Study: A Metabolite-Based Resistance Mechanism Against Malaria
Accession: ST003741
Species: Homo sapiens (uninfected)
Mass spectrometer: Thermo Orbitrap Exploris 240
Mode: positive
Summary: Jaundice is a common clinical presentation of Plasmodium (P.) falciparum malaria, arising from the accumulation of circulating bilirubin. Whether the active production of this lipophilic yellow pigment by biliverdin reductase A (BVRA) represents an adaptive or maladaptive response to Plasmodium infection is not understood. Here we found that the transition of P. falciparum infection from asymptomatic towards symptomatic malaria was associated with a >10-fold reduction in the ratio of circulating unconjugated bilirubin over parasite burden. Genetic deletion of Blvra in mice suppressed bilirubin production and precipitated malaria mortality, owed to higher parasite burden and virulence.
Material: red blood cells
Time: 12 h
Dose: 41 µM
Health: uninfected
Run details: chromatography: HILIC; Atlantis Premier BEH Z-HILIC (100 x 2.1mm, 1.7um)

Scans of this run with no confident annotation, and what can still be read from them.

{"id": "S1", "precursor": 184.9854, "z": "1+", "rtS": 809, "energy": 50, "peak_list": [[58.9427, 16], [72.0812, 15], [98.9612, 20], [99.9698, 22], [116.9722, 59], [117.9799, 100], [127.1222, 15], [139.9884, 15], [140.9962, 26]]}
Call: Likely inorganic or metal-containing ion.

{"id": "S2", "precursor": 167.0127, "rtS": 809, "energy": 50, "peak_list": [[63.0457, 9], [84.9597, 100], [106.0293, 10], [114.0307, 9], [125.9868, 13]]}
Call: Likely inorganic or metal-containing ion.

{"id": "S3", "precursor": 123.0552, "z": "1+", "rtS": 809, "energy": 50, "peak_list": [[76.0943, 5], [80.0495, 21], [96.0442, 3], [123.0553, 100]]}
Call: Neutral losses: HCN to 96.0442, HNCO to 80.0495. Tentatively Nicotinamide, NC(=O)c1cccnc1 (C6H6N2O, [M+H]+).
Possible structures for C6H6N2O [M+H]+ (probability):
- Nicotinamide, NC(=O)c1cccnc1, p=0.51
- Isonicotinamide, NC(=O)c1ccncc1, p=0.10
- something else, p=0.39

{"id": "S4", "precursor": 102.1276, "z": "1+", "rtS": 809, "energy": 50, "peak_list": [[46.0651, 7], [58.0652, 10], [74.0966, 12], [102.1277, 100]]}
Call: Neutral losses: C2H4 to 74.0966, C4H8 to 46.0651. [M+H]+ of C6H15N, probably Triethylamine, CCN(CC)CC. Class: Organonitrogen compounds.
Possible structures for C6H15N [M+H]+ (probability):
- Triethylamine, CCN(CC)CC, p=0.71
- something else, p=0.29

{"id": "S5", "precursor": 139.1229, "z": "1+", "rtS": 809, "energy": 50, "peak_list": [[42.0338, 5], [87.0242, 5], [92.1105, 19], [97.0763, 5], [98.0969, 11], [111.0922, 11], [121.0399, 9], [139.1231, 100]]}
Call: Neutral losses: C2H4 to 111.0922, C3H6 to 97.0763. Composition C8H15N2+; not identified further.

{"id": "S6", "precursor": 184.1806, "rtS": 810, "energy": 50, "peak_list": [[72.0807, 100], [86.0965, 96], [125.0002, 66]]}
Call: Ion C10H22N3+, likely [M+H]+ of C10H21N3; structure open. The spectrum may be mixed.

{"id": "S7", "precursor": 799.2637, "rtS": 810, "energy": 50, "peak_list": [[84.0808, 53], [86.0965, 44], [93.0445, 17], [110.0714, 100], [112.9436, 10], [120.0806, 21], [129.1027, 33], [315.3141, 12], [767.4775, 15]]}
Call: Low-mass fragments fit 110.0714 C5H8N3+, 86.0965 C5H12N+, 84.0808 C5H10N+. The spectrum may be mixed.

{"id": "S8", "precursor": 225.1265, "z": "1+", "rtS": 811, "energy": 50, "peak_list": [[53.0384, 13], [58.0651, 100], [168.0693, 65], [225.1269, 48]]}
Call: Ion C8H21N2O3S+, likely [M+H]+ of C8H20N2O3S; structure open.
